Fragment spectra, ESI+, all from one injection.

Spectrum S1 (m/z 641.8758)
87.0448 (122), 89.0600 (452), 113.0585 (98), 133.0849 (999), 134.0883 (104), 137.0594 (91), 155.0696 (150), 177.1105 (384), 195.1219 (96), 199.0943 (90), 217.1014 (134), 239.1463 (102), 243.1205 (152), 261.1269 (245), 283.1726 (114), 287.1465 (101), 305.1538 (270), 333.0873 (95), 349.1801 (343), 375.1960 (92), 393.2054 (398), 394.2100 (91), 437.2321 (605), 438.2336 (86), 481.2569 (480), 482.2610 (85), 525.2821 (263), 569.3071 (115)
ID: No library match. No confident formula. Fragments with one fitting formula: 89.0600 C4H9O2+, 87.0448 C4H7O2+. Elutes at 265 s.

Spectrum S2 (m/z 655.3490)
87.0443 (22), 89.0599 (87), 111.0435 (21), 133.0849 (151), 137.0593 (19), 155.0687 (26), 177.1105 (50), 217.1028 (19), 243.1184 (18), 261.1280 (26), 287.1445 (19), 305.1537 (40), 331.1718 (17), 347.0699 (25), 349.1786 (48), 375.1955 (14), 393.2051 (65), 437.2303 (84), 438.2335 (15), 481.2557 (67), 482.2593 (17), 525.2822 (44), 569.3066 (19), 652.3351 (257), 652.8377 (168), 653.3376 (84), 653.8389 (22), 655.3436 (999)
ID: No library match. No confident formula. Fragments with one fitting formula: 89.0599 C4H9O2+, 87.0443 C4H7O2+. Elutes at 265 s.

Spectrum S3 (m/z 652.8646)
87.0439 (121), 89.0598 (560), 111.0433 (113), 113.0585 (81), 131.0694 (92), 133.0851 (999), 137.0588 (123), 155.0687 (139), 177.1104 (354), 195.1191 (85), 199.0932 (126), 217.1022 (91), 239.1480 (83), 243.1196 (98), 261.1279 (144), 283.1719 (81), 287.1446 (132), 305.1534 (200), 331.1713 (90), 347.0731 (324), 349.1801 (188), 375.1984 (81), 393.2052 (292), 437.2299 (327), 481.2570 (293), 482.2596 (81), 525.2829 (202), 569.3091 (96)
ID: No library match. No confident formula. Fragments with one fitting formula: 89.0598 C4H9O2+, 87.0439 C4H7O2+. Elutes at 266 s.

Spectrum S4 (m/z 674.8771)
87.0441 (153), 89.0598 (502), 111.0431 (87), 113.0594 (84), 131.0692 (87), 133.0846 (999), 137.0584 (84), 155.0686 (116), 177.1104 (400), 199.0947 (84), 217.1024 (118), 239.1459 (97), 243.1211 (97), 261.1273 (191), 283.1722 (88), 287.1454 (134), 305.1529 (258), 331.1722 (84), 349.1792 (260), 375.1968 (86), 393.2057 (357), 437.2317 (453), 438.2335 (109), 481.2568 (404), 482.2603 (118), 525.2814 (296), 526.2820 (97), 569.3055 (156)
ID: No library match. No confident formula. Fragments with one fitting formula: 89.0598 C4H9O2+, 87.0441 C4H7O2+. Elutes at 267 s.

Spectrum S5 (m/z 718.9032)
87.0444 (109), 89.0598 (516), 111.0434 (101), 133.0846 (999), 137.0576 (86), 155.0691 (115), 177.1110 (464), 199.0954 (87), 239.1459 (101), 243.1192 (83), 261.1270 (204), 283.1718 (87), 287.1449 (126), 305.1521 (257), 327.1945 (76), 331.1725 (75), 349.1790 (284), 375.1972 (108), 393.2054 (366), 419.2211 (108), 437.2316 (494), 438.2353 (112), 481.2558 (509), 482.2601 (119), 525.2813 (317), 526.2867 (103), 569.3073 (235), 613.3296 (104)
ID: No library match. No confident formula. Fragments with one fitting formula: 89.0598 C4H9O2+, 87.0444 C4H7O2+. Elutes at 271 s.

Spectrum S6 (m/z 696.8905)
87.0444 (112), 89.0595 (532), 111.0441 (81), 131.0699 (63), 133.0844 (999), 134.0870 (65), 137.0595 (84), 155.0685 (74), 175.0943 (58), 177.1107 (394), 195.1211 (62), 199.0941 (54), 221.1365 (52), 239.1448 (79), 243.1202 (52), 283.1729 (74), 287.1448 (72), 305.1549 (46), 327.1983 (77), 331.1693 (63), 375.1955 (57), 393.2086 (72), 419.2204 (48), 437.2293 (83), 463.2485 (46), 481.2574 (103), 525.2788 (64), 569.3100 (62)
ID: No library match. No confident formula. Fragments with one fitting formula: 89.0595 C4H9O2+, 87.0444 C4H7O2+. Elutes at 271 s.

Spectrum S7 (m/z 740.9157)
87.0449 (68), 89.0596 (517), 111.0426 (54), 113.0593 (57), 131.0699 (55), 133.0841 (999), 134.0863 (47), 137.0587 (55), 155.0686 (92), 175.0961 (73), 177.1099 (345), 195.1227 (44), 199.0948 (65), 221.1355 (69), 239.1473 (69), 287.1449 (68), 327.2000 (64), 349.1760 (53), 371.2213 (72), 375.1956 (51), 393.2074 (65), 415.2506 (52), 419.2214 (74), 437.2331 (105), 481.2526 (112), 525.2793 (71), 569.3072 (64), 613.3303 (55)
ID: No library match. No confident formula. Fragments with one fitting formula: 89.0596 C4H9O2+, 87.0449 C4H7O2+. Elutes at 275 s.

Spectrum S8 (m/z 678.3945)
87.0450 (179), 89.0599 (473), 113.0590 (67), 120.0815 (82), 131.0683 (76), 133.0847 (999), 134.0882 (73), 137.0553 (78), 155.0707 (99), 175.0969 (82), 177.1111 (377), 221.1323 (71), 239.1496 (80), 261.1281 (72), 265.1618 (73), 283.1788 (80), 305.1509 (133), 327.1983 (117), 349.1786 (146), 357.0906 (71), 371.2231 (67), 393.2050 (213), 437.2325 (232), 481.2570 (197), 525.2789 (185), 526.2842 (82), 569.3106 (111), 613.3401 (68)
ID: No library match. No confident formula. Fragments with one fitting formula: 120.0815 C8H10N+, 89.0599 C4H9O2+, 87.0450 C4H7O2+. Elutes at 279 s.

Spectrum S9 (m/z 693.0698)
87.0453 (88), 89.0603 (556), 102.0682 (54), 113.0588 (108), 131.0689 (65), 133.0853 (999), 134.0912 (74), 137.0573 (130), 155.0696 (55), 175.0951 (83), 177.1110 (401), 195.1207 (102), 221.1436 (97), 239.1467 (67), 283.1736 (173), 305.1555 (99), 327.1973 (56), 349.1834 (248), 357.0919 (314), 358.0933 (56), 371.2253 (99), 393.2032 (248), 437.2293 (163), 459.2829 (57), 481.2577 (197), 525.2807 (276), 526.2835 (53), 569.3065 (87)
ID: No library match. No confident formula. Fragments with one fitting formula: 89.0603 C4H9O2+, 87.0453 C4H7O2+. Elutes at 281 s.

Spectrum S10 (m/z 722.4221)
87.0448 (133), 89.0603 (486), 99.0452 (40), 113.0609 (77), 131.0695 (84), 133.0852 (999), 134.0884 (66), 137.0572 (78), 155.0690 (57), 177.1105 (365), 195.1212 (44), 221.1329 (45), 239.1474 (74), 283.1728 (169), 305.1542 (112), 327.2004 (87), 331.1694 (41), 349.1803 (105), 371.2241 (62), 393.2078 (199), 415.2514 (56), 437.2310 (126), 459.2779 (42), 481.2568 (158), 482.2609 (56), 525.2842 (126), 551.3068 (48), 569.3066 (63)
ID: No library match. No confident formula. Fragments with one fitting formula: 113.0609 C6H9O2+, 89.0603 C4H9O2+, 87.0448 C4H7O2+. Elutes at 282 s.

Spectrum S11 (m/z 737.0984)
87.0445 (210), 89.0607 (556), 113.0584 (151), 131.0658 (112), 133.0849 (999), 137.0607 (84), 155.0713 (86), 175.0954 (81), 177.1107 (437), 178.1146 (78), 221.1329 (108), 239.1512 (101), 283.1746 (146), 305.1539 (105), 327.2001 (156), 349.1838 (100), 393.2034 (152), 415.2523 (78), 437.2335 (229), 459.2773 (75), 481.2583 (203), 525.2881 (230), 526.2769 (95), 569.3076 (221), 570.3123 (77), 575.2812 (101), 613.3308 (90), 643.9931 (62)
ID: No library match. No confident formula. Fragments with one fitting formula: 155.0713 C8H11O3+, 89.0607 C4H9O2+, 87.0445 C4H7O2+. Elutes at 284 s.

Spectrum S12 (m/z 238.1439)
107.0730 (29), 108.0814 (23), 109.0666 (71), 119.0854 (39), 121.0875 (25), 136.1131 (293, C9H14N+ (C4H6O3 lost)), 137.0969 (47, C9H13O+ (C4H7NO2 lost)), 148.0763 (198, C9H10NO+ (C4H10O2 lost)), 149.0838 (32), 150.1290 (70, C10H16N+ (C3H4O3 lost)), 178.1228 (999, C11H16NO+ (C2H4O2 lost)), 179.1254 (92), 238.1446 (72, C13H20NO3+ precursor)
ID: Ion C13H20NO3+, likely [M+H]+ of C13H19NO3; structure open. Confidence 0.89. Elutes at 326 s.

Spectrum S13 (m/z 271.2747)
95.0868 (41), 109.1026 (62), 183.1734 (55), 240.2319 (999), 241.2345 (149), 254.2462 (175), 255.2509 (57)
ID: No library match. Formula candidates: C16H35N2O+ (44% of fragment height). The first would be C16H34N2O as [M+H]+. If C16H35N2O+: fragments: 240.2319 C15H30NO+, 95.0868 C7H11+. Losses from the precursor: CH5N to 240.2319. Elutes at 345 s.

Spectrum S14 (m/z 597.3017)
93.0709 (43, C7H9+), 98.9853 (63, H4O4P+), 149.1322 (54, C11H17+), 155.0111 (85, C3H8O5P+), 245.2267 (43, C18H29+), 263.2367 (112, C18H31O+), 283.0204 (152, C8H12O9P+), 313.2768 (75), 337.2746 (999, C21H37O3+), 338.2784 (310), 365.1031 (46)
ID: Tentatively the lipid LPI 18:2 (C27H49O12P, [M+H]+). Confidence 0.66. Elutes at 395 s.

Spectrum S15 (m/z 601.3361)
133.0841 (34), 155.0118 (104, C3H8O5P+), 283.2646 (72, C18H35O2+), 341.2633 (44), 341.3059 (999, C21H41O3+), 342.3084 (315), 365.1099 (43)
ID: Probably LPI 18:0, C27H53O12P, as [M+H]+. Confidence 0.76. Elutes at 443 s.

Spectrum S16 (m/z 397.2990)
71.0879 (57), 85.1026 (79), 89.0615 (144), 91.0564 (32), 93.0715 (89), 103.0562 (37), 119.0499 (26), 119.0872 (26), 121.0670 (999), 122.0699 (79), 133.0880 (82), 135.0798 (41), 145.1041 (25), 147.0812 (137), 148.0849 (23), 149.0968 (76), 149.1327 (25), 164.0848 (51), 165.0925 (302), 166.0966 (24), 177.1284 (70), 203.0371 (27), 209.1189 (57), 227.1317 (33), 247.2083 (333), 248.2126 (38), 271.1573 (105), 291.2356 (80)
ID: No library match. No confident formula. Fragments with one fitting formula: 165.0925 C10H13O2+, 149.0968 C10H13O+. Elutes at 459 s.

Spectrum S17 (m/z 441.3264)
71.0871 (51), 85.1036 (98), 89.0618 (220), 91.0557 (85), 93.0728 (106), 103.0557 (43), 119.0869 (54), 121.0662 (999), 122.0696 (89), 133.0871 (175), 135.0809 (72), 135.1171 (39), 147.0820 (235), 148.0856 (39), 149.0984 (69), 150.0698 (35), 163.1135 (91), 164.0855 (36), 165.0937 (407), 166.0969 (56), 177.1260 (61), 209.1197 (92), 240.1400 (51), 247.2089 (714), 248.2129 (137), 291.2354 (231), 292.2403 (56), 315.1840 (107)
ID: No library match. No confident formula. Fragments with one fitting formula: 133.0871 C6H13O3+, 119.0869 C9H11+. Elutes at 461 s.

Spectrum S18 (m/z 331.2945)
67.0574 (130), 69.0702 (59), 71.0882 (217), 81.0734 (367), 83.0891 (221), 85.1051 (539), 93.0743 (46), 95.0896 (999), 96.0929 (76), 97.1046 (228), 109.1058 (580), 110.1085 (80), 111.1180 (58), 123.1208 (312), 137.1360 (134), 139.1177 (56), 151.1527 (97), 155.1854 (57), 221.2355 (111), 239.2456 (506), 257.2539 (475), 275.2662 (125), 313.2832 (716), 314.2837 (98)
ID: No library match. No confident formula. Losses from the precursor: H2O to 313.2832. Fragments with one fitting formula: 111.1180 C8H15+, 69.0702 C5H9+. Elutes at 500 s.

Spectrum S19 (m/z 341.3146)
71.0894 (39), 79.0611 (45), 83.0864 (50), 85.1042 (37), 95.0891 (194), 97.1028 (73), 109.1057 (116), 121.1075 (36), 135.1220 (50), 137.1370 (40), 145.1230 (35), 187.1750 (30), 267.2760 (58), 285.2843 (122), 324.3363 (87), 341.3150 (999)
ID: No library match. No confident formula. Fragments with one fitting formula: 145.1230 C8H17O2+, 83.0864 C6H11+. Elutes at 540 s.

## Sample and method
Source given for the study: food metagenome
Mass spectrometer: maXis
Preparation in this study: Ethanol extraction of food samples; C18 reversed-phase UHPLC, Bruker maXis Impact QTOF, positive-mode data-dependent LC-MS/MS.
Method: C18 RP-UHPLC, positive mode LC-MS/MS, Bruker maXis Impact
Food description: coconut vanilla panna cotta
Extract: ethanol
Data set: GFOP - Food - Plate22 grain complex
